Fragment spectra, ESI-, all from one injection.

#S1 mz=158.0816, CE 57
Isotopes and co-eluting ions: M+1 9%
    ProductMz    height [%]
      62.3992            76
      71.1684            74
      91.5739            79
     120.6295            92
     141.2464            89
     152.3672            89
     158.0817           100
Tentative composition C7H12NO3-. This scan alone may not settle the call. Much of the strong signal is not assigned to this ion. tR 220 s.

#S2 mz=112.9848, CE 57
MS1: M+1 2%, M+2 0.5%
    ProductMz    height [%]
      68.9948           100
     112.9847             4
[M-H]- of C2HF3O2, probably Trifluoroacetic acid, O=C(O)C(F)(F)F. Likely class: Carboxylic acids and derivatives. This scan alone may not settle the call. Estimated probability 0.77. tR 221 s.
Possible structures for C2HF3O2 [M-H]- (probability): Trifluoroacetic acid, O=C(O)C(F)(F)F (0.77); not listed (0.23)
Peak assignments: 112.9847 = precursor; 68.9948 = CF3- (CO2 lost)

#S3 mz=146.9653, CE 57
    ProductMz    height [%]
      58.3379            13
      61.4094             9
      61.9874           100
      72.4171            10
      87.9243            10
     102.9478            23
Likely inorganic or metal-containing ion. This scan alone may not settle the call. Estimated probability 0.77. tR 222 s.

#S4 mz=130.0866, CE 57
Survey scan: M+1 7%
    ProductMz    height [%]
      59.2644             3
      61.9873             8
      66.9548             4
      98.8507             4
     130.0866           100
Ion formula C6H12NO2-; adduct and structure open. This scan alone may not settle the call. tR 222 s.

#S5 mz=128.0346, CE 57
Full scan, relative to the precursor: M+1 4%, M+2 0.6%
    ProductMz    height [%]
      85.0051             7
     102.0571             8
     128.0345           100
Tentative composition C5H6NO3-. Another ion of the same compound would help confirm this. tR 223 s.

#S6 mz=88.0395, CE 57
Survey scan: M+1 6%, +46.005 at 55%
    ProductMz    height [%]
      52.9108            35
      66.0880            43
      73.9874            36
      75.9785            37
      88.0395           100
Tentative composition C3H6NO2-. Possibly formed in the source. Much of the strong signal is not assigned to this ion. tR 223 s.

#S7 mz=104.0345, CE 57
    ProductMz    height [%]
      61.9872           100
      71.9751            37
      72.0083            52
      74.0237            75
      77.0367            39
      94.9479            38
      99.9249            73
Tentative composition C3H6NO3-. Estimated probability 0.72. tR 225 s.
Peak assignments: 74.0237 = C2H4NO2- (CH2O lost); 72.0083 = C2H2NO2- (CH4O lost)

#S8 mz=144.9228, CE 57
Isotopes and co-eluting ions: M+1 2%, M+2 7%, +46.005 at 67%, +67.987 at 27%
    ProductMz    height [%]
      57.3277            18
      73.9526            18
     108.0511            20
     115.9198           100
Reads as iron adduct ion (FeC2HO4-). This scan alone may not settle the call. Estimated probability 0.91. tR 225 s.

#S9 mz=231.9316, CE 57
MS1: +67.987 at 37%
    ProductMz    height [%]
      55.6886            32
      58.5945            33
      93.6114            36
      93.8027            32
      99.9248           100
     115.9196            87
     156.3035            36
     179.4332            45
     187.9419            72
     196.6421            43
Likely inorganic or metal-containing ion. This scan alone may not settle the call. Estimated probability 0.78. tR 225 s.

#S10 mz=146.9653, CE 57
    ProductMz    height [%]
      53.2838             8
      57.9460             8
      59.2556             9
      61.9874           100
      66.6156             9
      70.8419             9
Likely inorganic or metal-containing ion. This scan alone may not settle the call. Estimated probability 0.78. tR 226 s.

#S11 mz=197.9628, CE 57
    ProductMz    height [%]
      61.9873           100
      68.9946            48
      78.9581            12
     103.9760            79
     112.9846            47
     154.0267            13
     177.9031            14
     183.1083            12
Reads as salt cluster ion (C2NO5F3Na-). Estimated probability 0.97. tR 226 s.

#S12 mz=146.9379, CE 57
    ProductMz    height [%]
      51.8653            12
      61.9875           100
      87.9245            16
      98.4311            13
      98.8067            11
Likely inorganic or metal-containing ion. This scan alone may not settle the call. Estimated probability 0.78. The spectrum may be mixed. tR 226 s.

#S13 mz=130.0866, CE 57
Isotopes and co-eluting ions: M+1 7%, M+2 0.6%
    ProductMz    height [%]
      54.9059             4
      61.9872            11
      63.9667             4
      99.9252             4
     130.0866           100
Tentative composition C6H12NO2-. tR 227 s.

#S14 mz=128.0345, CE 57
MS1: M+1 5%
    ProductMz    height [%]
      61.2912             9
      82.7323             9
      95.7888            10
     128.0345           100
Tentative composition C5H6NO3-. This scan alone may not settle the call. tR 227 s.

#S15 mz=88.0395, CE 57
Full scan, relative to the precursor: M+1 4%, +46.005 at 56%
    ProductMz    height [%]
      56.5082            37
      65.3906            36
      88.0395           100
Tentative composition C3H6NO2-. Possibly formed in the source. tR 227 s.

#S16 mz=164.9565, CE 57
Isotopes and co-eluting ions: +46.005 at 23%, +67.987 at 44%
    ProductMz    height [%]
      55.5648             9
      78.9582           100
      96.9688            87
Tentative composition C2H3ClNaO5-. Another ion of the same compound would help confirm this. Estimated probability 0.68. tR 227 s.
Peak assignments: 96.9688 = CH2ClO3- (CHNaO2 lost); 78.9582 = CClO2- (CH3NaO3 lost)

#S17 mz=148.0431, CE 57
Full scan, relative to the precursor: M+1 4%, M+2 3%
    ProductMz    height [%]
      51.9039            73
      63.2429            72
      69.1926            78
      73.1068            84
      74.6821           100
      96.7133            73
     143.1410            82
Tentative composition C5H10NO2S-. Much of the strong signal is not assigned to this ion. tR 227 s.

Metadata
Instrument: Thermo Q Exactive HF hybrid Orbitrap
Preparation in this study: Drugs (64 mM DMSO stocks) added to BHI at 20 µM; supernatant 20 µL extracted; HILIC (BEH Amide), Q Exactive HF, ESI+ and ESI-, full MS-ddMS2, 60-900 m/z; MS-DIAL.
Dose: 20 µM
Material: bacterial growth medium
Treatment: Tetrahydrozolinehydrochloride
Medium: Brain Heart Infusion
Run type: medium control
Data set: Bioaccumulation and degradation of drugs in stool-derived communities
